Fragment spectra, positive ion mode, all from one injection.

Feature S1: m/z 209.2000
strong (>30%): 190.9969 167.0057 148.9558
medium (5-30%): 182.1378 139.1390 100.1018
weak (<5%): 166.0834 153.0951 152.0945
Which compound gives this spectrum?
Reads as siloxane background ion. This scan alone may not settle the call. Retention time: 30.5 min.

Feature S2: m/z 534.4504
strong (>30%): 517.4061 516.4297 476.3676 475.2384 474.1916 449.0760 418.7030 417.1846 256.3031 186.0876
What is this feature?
Tentative composition C33H60NO4+. This scan alone may not settle the call. Much of the strong signal is not assigned to this ion. Retention time: 31.0 min.

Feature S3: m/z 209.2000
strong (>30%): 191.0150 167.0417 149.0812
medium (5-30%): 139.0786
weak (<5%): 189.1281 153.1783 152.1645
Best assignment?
Tentative composition C13H25N2+. This scan alone may not settle the call. Much of the strong signal is not assigned to this ion. Retention time: 31.7 min.

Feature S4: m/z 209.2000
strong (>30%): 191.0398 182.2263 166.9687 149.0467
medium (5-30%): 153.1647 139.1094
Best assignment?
Reads as siloxane background ion. This scan alone may not settle the call. Retention time: 31.0 min.

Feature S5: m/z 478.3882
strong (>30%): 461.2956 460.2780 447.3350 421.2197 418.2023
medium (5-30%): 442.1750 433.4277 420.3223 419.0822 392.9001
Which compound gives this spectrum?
Tentative composition C29H52NO4+. This scan alone may not settle the call. Much of the strong signal is not assigned to this ion. Retention time: 31.7 min.

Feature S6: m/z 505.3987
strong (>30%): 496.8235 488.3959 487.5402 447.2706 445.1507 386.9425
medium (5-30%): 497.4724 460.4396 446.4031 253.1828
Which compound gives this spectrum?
Tentative composition C30H53N2O4+. This scan alone may not settle the call. Much of the strong signal is not assigned to this ion. Retention time: 30.7 min.

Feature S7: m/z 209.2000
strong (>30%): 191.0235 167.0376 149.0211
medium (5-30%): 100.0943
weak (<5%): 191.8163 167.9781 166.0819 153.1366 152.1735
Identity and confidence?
Reads as siloxane background ion. This scan alone may not settle the call. Retention time: 30.2 min.

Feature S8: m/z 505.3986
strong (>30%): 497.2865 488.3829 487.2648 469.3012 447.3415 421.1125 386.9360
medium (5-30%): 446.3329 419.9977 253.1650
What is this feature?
Tentative composition C30H53N2O4+. This scan alone may not settle the call. Much of the strong signal is not assigned to this ion. Retention time: 31.8 min.

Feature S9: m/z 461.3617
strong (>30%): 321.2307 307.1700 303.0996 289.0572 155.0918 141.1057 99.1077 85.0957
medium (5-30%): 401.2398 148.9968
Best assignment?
Tentative composition C29H49O4+. Another ion of the same compound would help confirm this. Much of the strong signal is not assigned to this ion. Retention time: 31.3 min.

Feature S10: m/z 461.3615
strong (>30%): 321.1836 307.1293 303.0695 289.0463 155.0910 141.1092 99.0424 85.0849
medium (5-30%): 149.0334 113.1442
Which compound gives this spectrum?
Tentative composition C29H49O4+. The call may need more than this one scan. Much of the strong signal is not assigned to this ion. Retention time: 30.8 min.

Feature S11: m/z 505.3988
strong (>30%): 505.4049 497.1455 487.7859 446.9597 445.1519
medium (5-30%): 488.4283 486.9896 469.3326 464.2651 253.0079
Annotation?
Tentative composition C30H53N2O4+. This scan alone may not settle the call. Much of the strong signal is not assigned to this ion. Retention time: 30.6 min.

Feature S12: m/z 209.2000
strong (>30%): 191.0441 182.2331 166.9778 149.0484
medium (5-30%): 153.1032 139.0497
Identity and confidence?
Reads as siloxane background ion. This scan alone may not settle the call. Retention time: 31.2 min.

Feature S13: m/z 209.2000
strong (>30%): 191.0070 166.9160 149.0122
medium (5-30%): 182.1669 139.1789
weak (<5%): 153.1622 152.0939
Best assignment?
Tentative composition C13H25N2+. This scan alone may not settle the call. Much of the strong signal is not assigned to this ion. Retention time: 31.9 min.

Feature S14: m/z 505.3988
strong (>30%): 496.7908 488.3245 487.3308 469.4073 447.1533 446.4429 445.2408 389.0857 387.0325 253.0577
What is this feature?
Tentative composition C30H53N2O4+. This scan alone may not settle the call. Much of the strong signal is not assigned to this ion. Retention time: 31.9 min.

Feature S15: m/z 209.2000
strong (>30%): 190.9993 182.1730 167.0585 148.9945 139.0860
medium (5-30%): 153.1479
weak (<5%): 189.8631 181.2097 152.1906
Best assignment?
Reads as siloxane background ion. This scan alone may not settle the call. Retention time: 30.7 min.

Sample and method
Source: Homo sapiens
Mass spectrometer: LTQ Velos ETD
Sample metadata: method: LC-MS/MS lipidomics, positive mode; material: cerebrospinal fluid; clinical group: reference population, no known metabolic disease
Data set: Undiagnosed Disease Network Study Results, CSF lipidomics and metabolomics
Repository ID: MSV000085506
